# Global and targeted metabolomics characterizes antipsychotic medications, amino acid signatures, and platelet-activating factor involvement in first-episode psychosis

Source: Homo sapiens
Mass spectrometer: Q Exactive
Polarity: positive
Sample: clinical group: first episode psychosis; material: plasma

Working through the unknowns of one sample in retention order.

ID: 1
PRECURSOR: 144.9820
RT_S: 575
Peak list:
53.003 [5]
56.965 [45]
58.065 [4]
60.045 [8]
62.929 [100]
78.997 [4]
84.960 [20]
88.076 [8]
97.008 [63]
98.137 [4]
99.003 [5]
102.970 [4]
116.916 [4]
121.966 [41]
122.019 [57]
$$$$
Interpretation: Reads as inorganic or metal-containing ion. This scan alone may not settle the call.

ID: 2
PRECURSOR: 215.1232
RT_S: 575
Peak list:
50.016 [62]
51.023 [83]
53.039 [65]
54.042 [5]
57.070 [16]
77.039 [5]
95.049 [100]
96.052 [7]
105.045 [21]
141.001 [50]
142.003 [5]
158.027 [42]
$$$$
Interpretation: Low-mass fragments fit 95.049 C6H7O+, 57.070 C4H9+, 53.039 C4H5+, 51.023 C4H3+.

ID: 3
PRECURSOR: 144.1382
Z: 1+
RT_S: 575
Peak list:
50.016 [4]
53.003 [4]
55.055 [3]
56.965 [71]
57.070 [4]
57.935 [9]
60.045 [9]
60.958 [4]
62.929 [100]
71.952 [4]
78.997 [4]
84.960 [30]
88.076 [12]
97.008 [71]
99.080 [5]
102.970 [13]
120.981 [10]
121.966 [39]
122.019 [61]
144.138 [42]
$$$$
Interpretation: C8H18NO+; most likely C8H17NO as [M+H]+. No structure assigned. Some main peaks are unassigned, so the spectrum may be mixed.

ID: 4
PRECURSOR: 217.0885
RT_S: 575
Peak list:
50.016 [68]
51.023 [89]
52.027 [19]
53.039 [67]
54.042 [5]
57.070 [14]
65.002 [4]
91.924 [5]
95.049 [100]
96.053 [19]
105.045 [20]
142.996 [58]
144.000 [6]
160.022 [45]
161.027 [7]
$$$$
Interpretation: Formula candidates: C10H17O3S+ 0.22. Low-mass fragments fit 95.049 C6H7O+, 57.070 C4H9+, 53.039 C4H5+, 51.023 C4H3+.

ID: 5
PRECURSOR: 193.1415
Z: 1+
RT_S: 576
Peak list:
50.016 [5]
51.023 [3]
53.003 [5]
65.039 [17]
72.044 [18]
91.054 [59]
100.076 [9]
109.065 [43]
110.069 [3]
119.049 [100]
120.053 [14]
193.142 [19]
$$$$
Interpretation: [M+H]+ of C12H17NO, probably DEET, CCN(CC)C(=O)c1cccc(C)c1. Likely class: Benzene and substituted derivatives. The selected precursor is its M+1 isotope peak.

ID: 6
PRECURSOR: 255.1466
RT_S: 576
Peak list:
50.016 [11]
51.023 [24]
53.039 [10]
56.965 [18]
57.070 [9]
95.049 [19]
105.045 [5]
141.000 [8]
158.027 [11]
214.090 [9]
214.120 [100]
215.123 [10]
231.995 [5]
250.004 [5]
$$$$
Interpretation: Low-mass fragments fit 95.049 C6H7O+, 57.070 C4H9+, 53.039 C4H5+, 51.023 C4H3+.

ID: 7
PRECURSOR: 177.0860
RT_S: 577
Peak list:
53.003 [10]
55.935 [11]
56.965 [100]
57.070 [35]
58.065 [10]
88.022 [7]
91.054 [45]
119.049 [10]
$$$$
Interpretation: Low-mass fragments fit 58.065 C3H8N+.

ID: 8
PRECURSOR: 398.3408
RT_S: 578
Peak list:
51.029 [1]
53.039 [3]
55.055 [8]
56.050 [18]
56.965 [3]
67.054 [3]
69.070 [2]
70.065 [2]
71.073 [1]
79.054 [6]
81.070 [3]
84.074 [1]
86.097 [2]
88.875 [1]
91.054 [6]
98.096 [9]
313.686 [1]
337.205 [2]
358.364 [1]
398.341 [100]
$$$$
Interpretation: [M+H]+ of C27H43NO; best candidate, uncertain: Solanidine, CC1CCC2C(C)C3C(CC4C5CC=C6CC(O)CCC6(C)C5CCC43C)N2C1.
Chance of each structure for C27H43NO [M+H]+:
  54% Solanidine, CC1CCC2C(C)C3C(CC4C5CC=C6CC(O)CCC6(C)C5CCC43C)N2C1
  6% CC1CCC2C(C)C3CCC4C(CC5C4CCC4CC(=O)CCC45C)C3CN2C1 (in silico)
  4% CC1=C2CC3C(CC=C4CC(O)CCC43C)C2CCC1C(C)C1CCC(C)CN1
  4% CC1CCC2C(C)C3CCC4C5CC=C6CC(O)CCC6(C)C5CCC34CN2C1
  32% something else
Fragment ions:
  m/z 53.039 C4H5+
  m/z 55.055 C4H7+
  m/z 56.050 C3H6N+
  m/z 67.054 C5H7+
  m/z 69.070 C5H9+
  m/z 70.065 C4H8N+
  m/z 79.054 C6H7+
  m/z 81.070 C6H9+
  m/z 86.097 C5H12N+
  m/z 91.054 C7H7+
  m/z 98.096 C6H12N+
  m/z 398.341 precursor

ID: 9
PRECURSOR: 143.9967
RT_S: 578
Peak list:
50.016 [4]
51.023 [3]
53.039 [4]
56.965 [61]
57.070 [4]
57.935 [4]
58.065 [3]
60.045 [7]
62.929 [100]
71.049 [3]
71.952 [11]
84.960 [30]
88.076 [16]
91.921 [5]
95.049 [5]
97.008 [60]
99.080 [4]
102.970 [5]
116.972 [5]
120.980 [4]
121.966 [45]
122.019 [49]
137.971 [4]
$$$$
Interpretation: Reads as inorganic or metal-containing ion.

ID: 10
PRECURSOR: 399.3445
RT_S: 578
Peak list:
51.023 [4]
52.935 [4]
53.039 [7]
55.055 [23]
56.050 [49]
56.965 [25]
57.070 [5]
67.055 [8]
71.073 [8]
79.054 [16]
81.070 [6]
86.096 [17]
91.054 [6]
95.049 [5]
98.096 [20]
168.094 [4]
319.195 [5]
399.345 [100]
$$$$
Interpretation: [M+H]+ of C27H43NO; best candidate, uncertain: Solanidine, CC1CCC2C(C)C3C(CC4C5CC=C6CC(O)CCC6(C)C5CCC43C)N2C1. The selected precursor is its M+1 isotope peak.

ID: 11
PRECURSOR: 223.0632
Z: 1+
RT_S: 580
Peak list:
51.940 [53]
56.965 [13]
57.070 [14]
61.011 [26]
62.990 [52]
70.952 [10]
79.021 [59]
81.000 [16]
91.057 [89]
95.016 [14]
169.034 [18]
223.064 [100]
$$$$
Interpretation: Neutral losses: C6H10O5 to 61.011. Low-mass fragments fit 57.070 C4H9+.

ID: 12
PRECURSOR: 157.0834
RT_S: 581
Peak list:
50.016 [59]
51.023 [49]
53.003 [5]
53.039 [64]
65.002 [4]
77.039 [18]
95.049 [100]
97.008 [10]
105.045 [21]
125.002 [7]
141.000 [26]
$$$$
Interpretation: Formula candidates: C6H14NaO3+ 0.13.

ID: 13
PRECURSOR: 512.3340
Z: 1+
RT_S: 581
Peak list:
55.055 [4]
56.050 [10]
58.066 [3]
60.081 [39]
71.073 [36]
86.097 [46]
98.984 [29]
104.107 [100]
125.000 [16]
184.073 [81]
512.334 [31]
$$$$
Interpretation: A weak lead: LPC 16:0;O, C24H50NO8P, [M+H]+.
Fragment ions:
  m/z 56.050 C3H6N+
  m/z 60.081 C3H10N+
  m/z 86.097 C5H12N+
  m/z 98.984 H4O4P+
  m/z 104.107 C5H14NO+
  m/z 125.000 C2H6O4P+
  m/z 184.073 C5H15NO4P+
  m/z 512.334 precursor

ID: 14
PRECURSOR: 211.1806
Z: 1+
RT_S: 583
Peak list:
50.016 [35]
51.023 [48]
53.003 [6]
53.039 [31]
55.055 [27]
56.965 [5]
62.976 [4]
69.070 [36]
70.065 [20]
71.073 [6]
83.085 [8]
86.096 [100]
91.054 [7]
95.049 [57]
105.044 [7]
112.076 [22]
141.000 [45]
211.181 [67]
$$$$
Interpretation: [M+H]+ of C12H22N2O; best candidate, uncertain: N-cyclohexylpiperidine-1-carboxamide, O=C(NC1CCCCC1)N1CCCCC1. This scan alone may not settle the call.
Chance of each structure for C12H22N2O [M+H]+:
  65% N-cyclohexylpiperidine-1-carboxamide, O=C(NC1CCCCC1)N1CCCCC1
  35% something else
Fragment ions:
  m/z 50.016 C4H2+•
  m/z 51.023 C4H3+
  m/z 53.003 C3HO+
  m/z 53.039 C4H5+
  m/z 55.055 C4H7+
  m/z 69.070 C5H9+
  m/z 70.065 C4H8N+
  m/z 83.085 C6H11+
  m/z 86.096 C5H12N+
  m/z 91.054 C7H7+
  m/z 95.049 C6H7O+
  m/z 112.076 C6H10NO+ (C6H13N lost)
  m/z 211.181 precursor

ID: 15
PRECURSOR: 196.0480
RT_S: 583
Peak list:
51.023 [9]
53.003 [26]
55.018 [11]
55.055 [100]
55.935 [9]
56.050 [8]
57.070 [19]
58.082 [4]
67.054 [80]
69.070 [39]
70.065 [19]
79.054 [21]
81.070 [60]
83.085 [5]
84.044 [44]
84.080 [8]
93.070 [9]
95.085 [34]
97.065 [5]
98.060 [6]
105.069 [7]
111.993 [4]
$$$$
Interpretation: Low-mass fragments fit 84.044 C4H6NO+, 56.050 C3H6N+, 55.018 C3H3O+, 51.023 C4H3+.

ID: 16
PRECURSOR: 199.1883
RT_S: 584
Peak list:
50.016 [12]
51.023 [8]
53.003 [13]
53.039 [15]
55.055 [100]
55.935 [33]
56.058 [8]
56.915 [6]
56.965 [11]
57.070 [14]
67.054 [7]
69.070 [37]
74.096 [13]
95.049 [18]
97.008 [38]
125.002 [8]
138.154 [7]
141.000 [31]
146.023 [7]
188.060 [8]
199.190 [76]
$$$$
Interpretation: C12H24NO+; most likely C12H23NO as [M+H]+. No structure assigned. The selected precursor is its M+1 isotope peak.

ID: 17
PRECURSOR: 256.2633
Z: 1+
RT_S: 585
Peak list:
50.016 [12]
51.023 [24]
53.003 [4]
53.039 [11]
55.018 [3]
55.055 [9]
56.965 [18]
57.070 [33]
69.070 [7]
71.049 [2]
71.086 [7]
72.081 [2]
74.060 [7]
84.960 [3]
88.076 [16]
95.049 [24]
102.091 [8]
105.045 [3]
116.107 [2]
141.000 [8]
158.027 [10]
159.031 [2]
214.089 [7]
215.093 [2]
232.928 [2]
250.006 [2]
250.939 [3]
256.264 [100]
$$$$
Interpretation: [M+H]+ of C16H33NO; a weak lead is Palmitamide, CCCCCCCCCCCCCCCC(N)=O or something close to it. Likely class: Fatty Acyls.
Chance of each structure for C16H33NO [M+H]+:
  31% Palmitamide, CCCCCCCCCCCCCCCC(N)=O
  69% something else
Fragment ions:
  m/z 51.023 C4H3+
  m/z 53.039 C4H5+
  m/z 55.018 C3H3O+
  m/z 55.055 C4H7+
  m/z 57.070 C4H9+
  m/z 69.070 C5H9+
  m/z 71.049 C4H7O+
  m/z 71.086 C5H11+
  m/z 72.081 C4H10N+
  m/z 74.060 C3H8NO+
  m/z 88.076 C4H10NO+
  m/z 102.091 C5H12NO+
  m/z 116.107 C6H14NO+
  m/z 256.264 precursor

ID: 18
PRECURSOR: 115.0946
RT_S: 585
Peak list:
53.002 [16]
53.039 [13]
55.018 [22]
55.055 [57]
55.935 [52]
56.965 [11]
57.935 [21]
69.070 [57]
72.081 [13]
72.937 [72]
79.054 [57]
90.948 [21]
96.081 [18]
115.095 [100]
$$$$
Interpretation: Ion formula C6H12NO+; adduct and structure open. The selected precursor is its M+1 isotope peak.

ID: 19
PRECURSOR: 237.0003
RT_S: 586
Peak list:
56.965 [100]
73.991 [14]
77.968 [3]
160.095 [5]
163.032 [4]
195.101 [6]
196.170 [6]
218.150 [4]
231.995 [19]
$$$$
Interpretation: Reads as calcium adduct ion (CaC8H9N2O2S+).
